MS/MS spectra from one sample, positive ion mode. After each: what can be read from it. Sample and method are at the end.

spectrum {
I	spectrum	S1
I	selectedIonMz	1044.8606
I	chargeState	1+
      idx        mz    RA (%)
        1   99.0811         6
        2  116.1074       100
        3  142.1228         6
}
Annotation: By mass alone: 116.1074 C6H14NO+, 99.0811 C6H11O+. Formula: undetermined. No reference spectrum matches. Retention time: 928 s. Collision energy 40.

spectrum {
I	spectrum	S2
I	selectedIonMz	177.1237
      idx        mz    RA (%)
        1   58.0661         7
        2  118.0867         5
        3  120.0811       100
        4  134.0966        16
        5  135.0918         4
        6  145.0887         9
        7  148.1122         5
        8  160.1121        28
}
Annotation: By mass alone: 118.0867 C5H12NO2+. Formula: undetermined. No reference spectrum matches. The spectrum may be mixed. Retention time: 930 s. Collision energy 40.

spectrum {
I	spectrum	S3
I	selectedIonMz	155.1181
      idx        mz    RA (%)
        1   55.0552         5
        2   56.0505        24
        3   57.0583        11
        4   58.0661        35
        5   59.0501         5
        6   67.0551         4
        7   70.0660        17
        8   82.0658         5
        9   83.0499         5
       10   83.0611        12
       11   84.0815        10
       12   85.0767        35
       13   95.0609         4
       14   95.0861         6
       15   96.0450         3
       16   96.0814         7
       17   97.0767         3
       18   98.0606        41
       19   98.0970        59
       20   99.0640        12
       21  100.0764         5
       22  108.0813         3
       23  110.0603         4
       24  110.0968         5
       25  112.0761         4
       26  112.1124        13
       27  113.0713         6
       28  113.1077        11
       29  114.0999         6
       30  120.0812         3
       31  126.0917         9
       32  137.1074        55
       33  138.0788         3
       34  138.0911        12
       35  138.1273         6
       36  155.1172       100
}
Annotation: Neutral losses: NH3 to 138.0911, H2O to 137.1074, C2H2O to 113.1077, HNCO to 112.1124. Ranked ion formulas (unconfirmed): C8H15N2O+ (59% of fragment height). Assuming C8H15N2O+: peaks explained: 138.0911 C8H12NO+, 137.1074 C8H13N2+, 126.0917 C7H12NO+, 113.1077 C6H13N2+, 113.0713 C5H9N2O+, 112.1124 C7H14N+, 112.0761 C6H10NO+, 110.0968 C7H12N+, 110.0603 C6H8NO+, 108.0813 C7H10N+, 100.0764 C5H10NO+, 98.0970 C6H12N+, 98.0606 C5H8NO+, 97.0767 C5H9N2+, 96.0814 C6H10N+, 96.0450 C5H6NO+, 95.0861 C7H11+, 95.0609 C5H7N2+, 85.0767 C4H9N2+, 84.0815 C5H10N+, 83.0611 C4H7N2+, 83.0499 C5H7O+, 82.0658 C5H8N+, 70.0660 C4H8N+, 67.0551 C5H7+, 59.0501 C3H7O+, 58.0661 C3H8N+, 56.0505 C3H6N+, 55.0552 C4H7+. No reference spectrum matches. Retention time: 931 s. Collision energy 40.

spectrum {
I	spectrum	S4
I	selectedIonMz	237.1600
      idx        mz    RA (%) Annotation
        1   58.0661         6 C3H8N+ (loss of C10H13NO2)
        2   70.0659        17 C4H8N+ (loss of C9H13NO2)
        3   82.0659         7 C5H8N+ (loss of C8H13NO2)
        4   84.0816         9 C5H10N+ (loss of C8H11NO2)
        5   85.0655         5 C5H9O+ (loss of C8H12N2O)
        6   94.0657        17 C6H8N+ (loss of C7H13NO2)
        7   96.0814         6 C6H10N+ (loss of C7H11NO2)
        8   97.0765         6 C5H9N2+ (loss of C8H12O2)
        9   99.0925         8 C5H11N2+ (loss of C8H10O2)
       10  106.0657         6 C7H8N+ (loss of C6H13NO2)
       11  108.0816         7 C7H10N+ (loss of C6H11NO2)
       12  110.0605         6 C6H8NO+ (loss of C7H13NO)
       13  110.0969         6 C7H12N+ (loss of C6H9NO2)
       14  111.0557        24 C5H7N2O+ (loss of C8H14O)
       15  111.0920         8 C6H11N2+ (loss of C7H10O2)
       16  120.0811         6
       17  122.0968         9
       18  123.0920        24 C7H11N2+ (loss of C6H10O2)
       19  134.0966         9
       20  135.0917        12
       21  137.1074         9 C8H13N2+ (loss of C5H8O2)
       22  138.0550         6 C7H8NO2+ (loss of C6H13N)
       23  138.0915         8 C8H12NO+ (loss of C5H9NO)
       24  139.0867         9 C7H11N2O+ (loss of C6H10O)
       25  140.1070         6 C8H14NO+ (loss of C5H7NO)
       26  150.0916         6 C9H12NO+ (loss of C4H9NO)
       27  151.0867         9 C8H11N2O+ (loss of C5H10O)
       28  151.1229         7 C9H15N2+ (loss of C4H6O2)
       29  163.0867         9 C9H11N2O+ (loss of C4H10O)
       30  177.1024        13 C10H13N2O+ (loss of C3H8O)
       31  177.1386        21
       32  179.1176        11
       33  180.0895         9 C9H12N2O2+•
       34  195.1128        64
       35  208.1451        10
       36  237.1602       100 C13H21N2O2+ (precursor)
}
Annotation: Ion formula C13H21N2O2+; adduct and structure open. Another ion of the same compound would help confirm this. The spectrum may be mixed. Retention time: 933 s. Collision energy 40.

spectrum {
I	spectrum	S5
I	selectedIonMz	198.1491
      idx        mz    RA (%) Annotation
        1   55.0552         4 C4H7+ (loss of C7H13NO2)
        2   56.0505         6 C3H6N+ (loss of C8H14O2)
        3   58.0661        21 C3H8N+ (loss of C8H12O2)
        4   69.0707         4 C5H9+ (loss of C6H11NO2)
        5   70.0659         6 C4H8N+ (loss of C7H12O2)
        6   72.0816         7 C4H10N+ (loss of C7H10O2)
        7   79.0550         3
        8   81.0706         6 C6H9+ (loss of C5H11NO2)
        9   82.0658         4 C5H8N+ (loss of C6H12O2)
       10   83.0499         5 C5H7O+ (loss of C6H13NO)
       11   84.0814         5 C5H10N+ (loss of C6H10O2)
       12   95.0861         5 C7H11+ (loss of C4H9NO2)
       13   96.0814        13 C6H10N+ (loss of C5H10O2)
       14   97.0653        28 C6H9O+ (loss of C5H11NO)
       15   98.0607         4 C5H8NO+ (loss of C6H12O)
       16   98.0970        44 C6H12N+ (loss of C5H8O2)
       17   99.0810         9 C6H11O+ (loss of C5H9NO)
       18  100.0762        18 C5H10NO+ (loss of C6H10O)
       19  102.0918        17 C5H12NO+ (loss of C6H8O)
       20  110.0969         5 C7H12N+ (loss of C4H8O2)
       21  112.0762         8 C6H10NO+ (loss of C5H10O)
       22  112.1124         4 C7H14N+ (loss of C4H6O2)
       23  122.0967        15
       24  123.0808        10 C8H11O+ (loss of C3H9NO)
       25  124.1123        14 C8H14N+ (loss of C3H6O2)
       26  126.0916        13 C7H12NO+ (loss of C4H8O)
       27  137.0962        12 C9H13O+ (loss of C2H7NO)
       28  138.0914        11 C8H12NO+ (loss of C3H8O)
       29  138.1280         5 C9H16N+ (loss of C2H4O2)
       30  140.1070       100 C8H14NO+ (loss of C3H6O)
       31  141.0912        15 C8H13O2+ (loss of C3H7N)
       32  141.1140         3
       33  180.1384        11 C11H18NO+ (loss of H2O)
       34  180.1572         3
       35  198.1490        30 C11H20NO2+ (precursor)
}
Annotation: Likely formula C11H19NO2 ([M+H]+, ion C11H20NO2+). Retention time: 933 s. Collision energy 40.

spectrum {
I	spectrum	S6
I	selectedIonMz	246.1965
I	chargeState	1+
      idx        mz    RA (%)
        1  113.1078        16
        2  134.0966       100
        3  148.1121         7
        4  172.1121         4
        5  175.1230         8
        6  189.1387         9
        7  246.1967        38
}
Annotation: Ranked ion formulas (unconfirmed): C15H24N3+ (44% of fragment height). Assuming C15H24N3+: assigned ions: 189.1387 C12H17N2+, 175.1230 C11H15N2+, 148.1121 C10H14N+, 113.1078 C6H13N2+. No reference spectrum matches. Retention time: 934 s. Collision energy 40.

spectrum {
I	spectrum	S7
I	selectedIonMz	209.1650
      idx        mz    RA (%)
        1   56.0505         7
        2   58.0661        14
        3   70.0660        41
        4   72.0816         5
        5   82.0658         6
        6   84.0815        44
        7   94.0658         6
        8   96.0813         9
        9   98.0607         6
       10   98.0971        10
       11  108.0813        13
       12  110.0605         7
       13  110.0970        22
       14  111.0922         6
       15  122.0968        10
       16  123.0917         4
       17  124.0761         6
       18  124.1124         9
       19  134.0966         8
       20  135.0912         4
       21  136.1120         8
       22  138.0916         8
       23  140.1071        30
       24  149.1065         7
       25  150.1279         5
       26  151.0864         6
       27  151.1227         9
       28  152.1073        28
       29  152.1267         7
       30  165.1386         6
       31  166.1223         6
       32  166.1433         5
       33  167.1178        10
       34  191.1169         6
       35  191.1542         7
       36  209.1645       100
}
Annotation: Neutral losses: H2O to 191.1542, C3H6 to 167.1178. By mass alone: 150.1279 C10H16N+, 124.1124 C8H14N+, 124.0761 C7H10NO+, 111.0922 C6H11N2+, 110.0970 C7H12N+, 110.0605 C6H8NO+, 108.0813 C7H10N+, 98.0971 C6H12N+, 98.0607 C5H8NO+, 96.0813 C6H10N+, 94.0658 C6H8N+, 84.0815 C5H10N+, 82.0658 C5H8N+, 72.0816 C4H10N+, 70.0660 C4H8N+. Formula: undetermined. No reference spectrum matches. Retention time: 938 s. Collision energy 40.

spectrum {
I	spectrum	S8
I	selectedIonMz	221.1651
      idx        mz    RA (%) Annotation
        1   58.0661        10 C3H8N+ (loss of C10H13NO)
        2   70.0660        10 C4H8N+ (loss of C9H13NO)
        3   84.0815         8 C5H10N+ (loss of C8H11NO)
        4   85.0766         5 C4H9N2+ (loss of C9H12O)
        5   94.0657         5 C6H8N+ (loss of C7H13NO)
        6   95.0610        20 C5H7N2+ (loss of C8H14O)
        7  108.0813         7 C7H10N+ (loss of C6H11NO)
        8  109.0764         7 C6H9N2+ (loss of C7H12O)
        9  110.0968         5 C7H12N+ (loss of C6H9NO)
       10  120.0813         8
       11  121.0891         9 C8H11N+•
       12  122.0715         5
       13  122.0967         7
       14  134.0966         6
       15  135.0918        19
       16  137.1074        25 C8H13N2+ (loss of C5H8O)
       17  138.0915         5 C8H12NO+ (loss of C5H9N)
       18  138.1152         6
       19  147.0916         9 C9H11N2+ (loss of C4H10O)
       20  148.0870        21
       21  148.0995        15 C9H12N2+•
       22  149.1072        11 C9H13N2+ (loss of C4H8O)
       23  150.1027         6
       24  150.1154         7 C9H14N2+•
       25  152.1072         5 C9H14NO+ (loss of C4H7N)
       26  161.1057        14
       27  162.0933         5
       28  162.1152        33 C10H14N2+•
       29  163.0868        10 C9H11N2O+ (loss of C4H10)
       30  163.1228        34
       31  164.0942         9
       32  164.1069        11 C10H14NO+ (loss of C3H7N)
       33  164.1186        16
       34  178.1227         6 C11H16NO+ (loss of C2H5N)
       35  179.1177        35
       36  221.1655       100 C13H21N2O+ (precursor)
}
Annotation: Ion formula probably C13H21N2O+. Another ion of the same compound would help confirm this. The spectrum may be mixed. Retention time: 938 s. Collision energy 40.

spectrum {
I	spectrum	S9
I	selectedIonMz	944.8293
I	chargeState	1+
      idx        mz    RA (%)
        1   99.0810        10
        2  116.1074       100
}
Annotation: By mass alone: 116.1074 C6H14NO+, 99.0810 C6H11O+. Formula: undetermined. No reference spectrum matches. Retention time: 939 s. Collision energy 40.

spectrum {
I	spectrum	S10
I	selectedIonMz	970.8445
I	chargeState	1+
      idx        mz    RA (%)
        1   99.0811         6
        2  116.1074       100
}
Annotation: By mass alone: 116.1074 C6H14NO+, 99.0811 C6H11O+. Formula: undetermined. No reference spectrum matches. Retention time: 941 s. Collision energy 40.

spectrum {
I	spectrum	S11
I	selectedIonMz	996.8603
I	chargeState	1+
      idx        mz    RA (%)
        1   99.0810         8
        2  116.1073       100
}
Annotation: By mass alone: 116.1073 C6H14NO+, 99.0810 C6H11O+. Formula: undetermined. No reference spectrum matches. Retention time: 943 s. Collision energy 40.

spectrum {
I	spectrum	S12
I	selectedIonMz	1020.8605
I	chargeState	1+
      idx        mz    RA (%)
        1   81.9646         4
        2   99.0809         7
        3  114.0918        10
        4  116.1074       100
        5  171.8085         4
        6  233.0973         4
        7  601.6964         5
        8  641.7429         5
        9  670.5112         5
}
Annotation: By mass alone: 116.1074 C6H14NO+, 114.0918 C6H12NO+, 99.0809 C6H11O+. Formula: undetermined. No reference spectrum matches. Retention time: 944 s. Collision energy 40.

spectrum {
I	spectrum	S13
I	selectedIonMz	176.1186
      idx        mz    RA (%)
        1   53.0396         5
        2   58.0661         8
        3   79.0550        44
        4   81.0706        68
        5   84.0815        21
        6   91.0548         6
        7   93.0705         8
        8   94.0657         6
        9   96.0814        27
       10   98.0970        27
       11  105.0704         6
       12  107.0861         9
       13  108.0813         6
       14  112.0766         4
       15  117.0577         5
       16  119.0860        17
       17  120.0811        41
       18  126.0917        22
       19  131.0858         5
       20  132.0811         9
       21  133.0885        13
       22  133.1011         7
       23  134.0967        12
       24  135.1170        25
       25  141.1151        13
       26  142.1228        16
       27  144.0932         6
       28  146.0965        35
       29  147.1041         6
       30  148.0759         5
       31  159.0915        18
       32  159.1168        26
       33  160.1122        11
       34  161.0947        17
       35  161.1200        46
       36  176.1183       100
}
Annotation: By mass alone: 135.1170 C10H15+, 132.0811 C9H10N+, 131.0858 C10H11+, 119.0860 C9H11+, 108.0813 C7H10N+, 107.0861 C8H11+, 105.0704 C8H9+, 96.0814 C6H10N+, 94.0657 C6H8N+, 93.0705 C7H9+, 91.0548 C7H7+, 81.0706 C6H9+, 79.0550 C6H7+. Formula: undetermined. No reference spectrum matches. The spectrum may be mixed. Retention time: 945 s. Collision energy 40.

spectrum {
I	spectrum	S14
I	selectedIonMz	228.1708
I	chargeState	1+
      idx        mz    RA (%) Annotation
        1   58.0661        23 C3H8N+ (loss of C8H14N2O2)
        2   59.0501         2 C3H7O+ (loss of C8H15N3O)
        3   59.0613         2 C2H7N2+ (loss of C9H15NO2)
        4   70.0659         3 C4H8N+ (loss of C7H14N2O2)
        5   71.0500         2 C4H7O+ (loss of C7H15N3O)
        6   72.0816         2 C4H10N+ (loss of C7H12N2O2)
        7   74.0609         9 C3H8NO+ (loss of C8H14N2O)
        8   83.0498         2 C5H7O+ (loss of C6H15N3O)
        9   84.0815         6 C5H10N+ (loss of C6H12N2O2)
       10   85.0769         3 C4H9N2+ (loss of C7H13NO2)
       11   96.0449         1 C5H6NO+ (loss of C6H16N2O)
       12   98.0606         1 C5H8NO+ (loss of C6H14N2O)
       13   98.0971         2 C6H12N+ (loss of C5H10N2O2)
       14   99.0811         2 C6H11O+ (loss of C5H11N3O)
       15  109.0767         1 C6H9N2+ (loss of C5H13NO2)
       16  112.0761         7 C6H10NO+ (loss of C5H12N2O)
       17  113.0713         3 C5H9N2O+ (loss of C6H13NO)
       18  124.0761         2 C7H10NO+ (loss of C4H12N2O)
       19  125.0713         5 C6H9N2O+ (loss of C5H13NO)
       20  125.0965         2 C8H13O+ (loss of C3H9N3O)
       21  127.0868         3 C6H11N2O+ (loss of C5H11NO)
       22  128.1073         2 C7H14NO+ (loss of C4H8N2O)
       23  140.1075         1 C8H14NO+ (loss of C3H8N2O)
       24  153.1020         2
       25  154.1226         2 C9H16NO+ (loss of C2H6N2O)
       26  155.1180         5 C8H15N2O+ (loss of C3H7NO)
       27  158.1174         2 C8H16NO2+ (loss of C3H6N2)
       28  167.1179         3 C9H15N2O+ (loss of C2H7NO)
       29  168.1127        10
       30  168.1370         4
       31  169.1337         2 C9H17N2O+ (loss of C2H5NO)
       32  198.1603         4 C10H20N3O+ (loss of CH2O)
       33  199.1445         2 C10H19N2O2+ (loss of CH3N)
       34  210.1596         2
       35  213.1263         2
       36  228.1707       100 C11H22N3O2+ (precursor)
}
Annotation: Ion formula probably C11H22N3O2+. Another ion of the same compound would help confirm this. Retention time: 951 s. Collision energy 40.

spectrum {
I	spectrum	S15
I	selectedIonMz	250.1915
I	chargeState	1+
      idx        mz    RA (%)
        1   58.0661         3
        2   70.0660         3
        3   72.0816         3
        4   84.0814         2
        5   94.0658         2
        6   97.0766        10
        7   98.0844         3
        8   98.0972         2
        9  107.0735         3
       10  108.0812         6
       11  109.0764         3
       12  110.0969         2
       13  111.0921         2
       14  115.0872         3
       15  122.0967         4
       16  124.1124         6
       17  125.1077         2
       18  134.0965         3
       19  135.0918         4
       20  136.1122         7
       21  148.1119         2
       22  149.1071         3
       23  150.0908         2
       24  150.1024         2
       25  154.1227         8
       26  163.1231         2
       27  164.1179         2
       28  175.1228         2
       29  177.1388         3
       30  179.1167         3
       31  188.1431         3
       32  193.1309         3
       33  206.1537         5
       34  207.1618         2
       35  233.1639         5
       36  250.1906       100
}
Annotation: By mass alone: 136.1122 C9H14N+, 125.1077 C7H13N2+, 124.1124 C8H14N+, 115.0872 C5H11N2O+, 111.0921 C6H11N2+, 110.0969 C7H12N+, 109.0764 C6H9N2+, 108.0812 C7H10N+, 98.0972 C6H12N+, 97.0766 C5H9N2+, 94.0658 C6H8N+, 84.0814 C5H10N+, 72.0816 C4H10N+, 70.0660 C4H8N+. Formula: undetermined. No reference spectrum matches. Retention time: 952 s. Collision energy 40.

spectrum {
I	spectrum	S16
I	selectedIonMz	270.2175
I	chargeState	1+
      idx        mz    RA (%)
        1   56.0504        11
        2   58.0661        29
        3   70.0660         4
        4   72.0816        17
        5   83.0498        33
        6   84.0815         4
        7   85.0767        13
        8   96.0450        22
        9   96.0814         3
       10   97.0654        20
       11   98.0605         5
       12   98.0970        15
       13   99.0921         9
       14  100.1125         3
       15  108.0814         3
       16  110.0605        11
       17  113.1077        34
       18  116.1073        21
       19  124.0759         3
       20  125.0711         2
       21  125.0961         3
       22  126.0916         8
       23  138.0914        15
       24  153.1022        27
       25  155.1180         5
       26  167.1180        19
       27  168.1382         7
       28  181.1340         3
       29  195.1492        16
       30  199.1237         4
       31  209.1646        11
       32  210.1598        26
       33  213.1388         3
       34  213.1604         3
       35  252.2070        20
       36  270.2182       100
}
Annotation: Neutral losses: H2O to 252.2070. By mass alone: 116.1073 C6H14NO+, 113.1077 C6H13N2+, 110.0605 C6H8NO+, 108.0814 C7H10N+, 100.1125 C6H14N+, 99.0921 C5H11N2+, 98.0970 C6H12N+, 98.0605 C5H8NO+, 97.0654 C6H9O+, 96.0814 C6H10N+, 96.0450 C5H6NO+, 85.0767 C4H9N2+, 84.0815 C5H10N+, 83.0498 C5H7O+, 72.0816 C4H10N+, 70.0660 C4H8N+. Formula: undetermined. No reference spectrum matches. Retention time: 954 s. Collision energy 40.

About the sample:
Organism or sample type: Mus musculus
MS platform: Thermo Q Exactive Plus Orbitrap
Method: positive ion mode, reversed phase C18
Treatment: transverse aortic constriction
Genotype: Fgf21 floxed control (wild type)
Time: 8 weeks post-surgery
Material: heart
Sample: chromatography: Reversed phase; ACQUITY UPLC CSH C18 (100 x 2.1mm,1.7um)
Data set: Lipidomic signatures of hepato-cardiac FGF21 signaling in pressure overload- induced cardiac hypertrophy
